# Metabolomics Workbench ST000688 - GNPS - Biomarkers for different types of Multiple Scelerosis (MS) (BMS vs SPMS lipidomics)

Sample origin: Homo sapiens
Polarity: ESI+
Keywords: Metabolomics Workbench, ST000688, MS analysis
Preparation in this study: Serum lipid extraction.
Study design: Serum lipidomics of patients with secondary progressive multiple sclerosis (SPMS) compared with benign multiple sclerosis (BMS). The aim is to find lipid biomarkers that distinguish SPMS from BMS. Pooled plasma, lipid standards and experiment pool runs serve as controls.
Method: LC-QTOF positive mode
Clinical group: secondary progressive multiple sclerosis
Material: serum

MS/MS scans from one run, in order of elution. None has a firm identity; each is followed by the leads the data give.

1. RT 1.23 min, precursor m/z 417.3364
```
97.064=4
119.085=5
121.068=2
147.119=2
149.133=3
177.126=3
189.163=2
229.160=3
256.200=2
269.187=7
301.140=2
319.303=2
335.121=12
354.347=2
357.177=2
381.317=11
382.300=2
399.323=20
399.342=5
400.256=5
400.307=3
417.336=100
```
Composition C27H45O3+; not identified further.

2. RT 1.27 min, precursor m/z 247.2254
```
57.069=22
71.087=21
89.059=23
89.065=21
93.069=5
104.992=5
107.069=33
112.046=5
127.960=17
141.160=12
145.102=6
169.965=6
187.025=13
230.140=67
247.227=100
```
Low-mass fragments fit 89.059 C4H9O2+, 57.069 C4H9+. Commonly read as 89.059 (polyethylene glycol unit), though other structures fit.

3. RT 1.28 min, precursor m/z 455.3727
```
59.061=4
97.101=6 C7H13+
100.113=8
104.111=6
123.115=6
163.103=11
211.056=4
263.237=14 C18H31O+
291.267=14 C20H35O+
319.263=20
353.299=5
367.357=8 C24H47O2+ loss of C3H4O3
377.340=75 C25H45O2+ loss of C2H6O3
391.346=56
395.172=6
395.200=22
395.348=53
401.341=100 C27H45O2+ loss of 3 H2O
419.354=98 C27H47O3+ loss of 2 H2O
437.349=59
```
Tentative composition C27H51O5+.

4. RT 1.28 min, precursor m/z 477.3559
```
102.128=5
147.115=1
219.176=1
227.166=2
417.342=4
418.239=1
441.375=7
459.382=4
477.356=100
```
Tentative composition C27H50NaO5+. Another ion of the same compound would help confirm this.

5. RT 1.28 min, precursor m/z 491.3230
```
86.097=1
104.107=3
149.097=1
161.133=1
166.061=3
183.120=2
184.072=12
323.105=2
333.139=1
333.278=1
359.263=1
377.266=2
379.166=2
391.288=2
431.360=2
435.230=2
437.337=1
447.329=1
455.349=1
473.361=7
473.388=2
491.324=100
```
Tentatively the lipid SM 19:2;O2 (C24H47N2O6P, [M+H]+).

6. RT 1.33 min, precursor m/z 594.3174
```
86.098=1
104.107=2 C5H14NO+
146.982=6 C2H5NaO4P+
389.277=1
411.251=13
443.187=1
455.185=1 C22H32O8P+
489.235=7 C25H39NaO6P+
526.324=2
535.240=23 C26H41NaO8P+ loss of C3H9N
535.276=2 C27H45NaO7P+ loss of C2H5NO
563.308=1
564.274=1
594.316=100 C29H50NNaO8P+ precursor
```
Tentative composition C29H50NNaO8P+.

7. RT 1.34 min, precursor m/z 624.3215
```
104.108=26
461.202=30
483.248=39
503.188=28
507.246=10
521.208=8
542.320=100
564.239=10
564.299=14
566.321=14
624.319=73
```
Precursor loses C2H4O2 to 564.299. Low-mass fragments fit 104.108 C5H14NO+. Commonly read as 104.108 (choline), though other structures fit.

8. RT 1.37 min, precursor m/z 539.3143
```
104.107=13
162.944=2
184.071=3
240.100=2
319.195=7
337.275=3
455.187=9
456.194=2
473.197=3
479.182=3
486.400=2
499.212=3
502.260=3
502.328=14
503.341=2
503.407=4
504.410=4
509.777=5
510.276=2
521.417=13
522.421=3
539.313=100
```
Precursor loses HCl to 503.341. Low-mass fragments fit 104.107 C5H14NO+. Commonly read as 104.107 (choline), though other structures fit.

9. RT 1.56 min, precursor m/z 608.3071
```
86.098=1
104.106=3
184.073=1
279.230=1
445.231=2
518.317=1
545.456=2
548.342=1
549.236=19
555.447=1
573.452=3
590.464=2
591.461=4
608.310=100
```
Precursor loses C3H9N to 549.236. Low-mass fragments fit 104.106 C5H14NO+. Commonly read as 104.106 (choline), though other structures fit.

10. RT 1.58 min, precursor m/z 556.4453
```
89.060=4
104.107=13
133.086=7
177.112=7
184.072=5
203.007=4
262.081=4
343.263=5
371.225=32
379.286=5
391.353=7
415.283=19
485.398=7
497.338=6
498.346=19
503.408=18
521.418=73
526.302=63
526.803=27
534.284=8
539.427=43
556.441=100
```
Composition C28H62NO9+; not identified further. This scan alone may not settle the call.

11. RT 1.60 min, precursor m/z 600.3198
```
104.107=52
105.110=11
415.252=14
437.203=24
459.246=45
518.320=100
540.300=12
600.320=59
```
Precursor loses C2H4O2 to 540.300. Low-mass fragments fit 104.107 C5H14NO+. Commonly read as 104.107 (choline), though other structures fit.

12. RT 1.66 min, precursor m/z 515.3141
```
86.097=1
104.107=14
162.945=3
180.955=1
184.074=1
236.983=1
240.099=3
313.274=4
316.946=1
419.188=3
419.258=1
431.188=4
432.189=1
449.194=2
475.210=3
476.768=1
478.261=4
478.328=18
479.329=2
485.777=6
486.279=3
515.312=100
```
Low-mass fragments fit 104.107 C5H14NO+, 86.097 C5H12N+. Commonly read as 104.107 (choline), though other structures fit.

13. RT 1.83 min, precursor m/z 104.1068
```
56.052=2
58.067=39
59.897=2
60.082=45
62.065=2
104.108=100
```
Tentative composition C5H14NO+. This scan alone may not settle the call.

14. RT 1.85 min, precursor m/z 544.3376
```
104.108=14 C5H14NO+
146.982=7 C2H5NaO4P+
339.290=9 C21H39O3+
485.264=100 C23H43NaO7P+ loss of C3H9N
544.337=99 C26H52NNaO7P+ precursor
```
Tentatively the lipid LPC 18:1 (C26H52NO7P, [M+Na]+). Another ion of the same compound would help confirm this.

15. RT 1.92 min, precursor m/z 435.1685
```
57.075=3
117.010=11
147.020=7 C5H8O3P+
159.018=3
165.030=17 C5H10O4P+
173.136=3
183.041=29
229.002=74 C5H11O6P2+
279.236=3
305.244=3
375.262=5
379.106=15 C15H25O7P2+ loss of C4H8
389.338=4
399.330=4
417.163=7
417.232=5
417.337=19
417.365=6
435.171=100 C19H33O7P2+ precursor
```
Ion C19H33O7P2+, likely [M+H]+ of C19H32O7P2; structure open.
Chance of each structure for C19H32O7P2 [M+H]+: CC(C)(C)c1ccc(OP2OCC(CO)(COP(O)O)CO2)c(C(C)(C)C)c1 (in silico): 0.17 | something else: 0.83
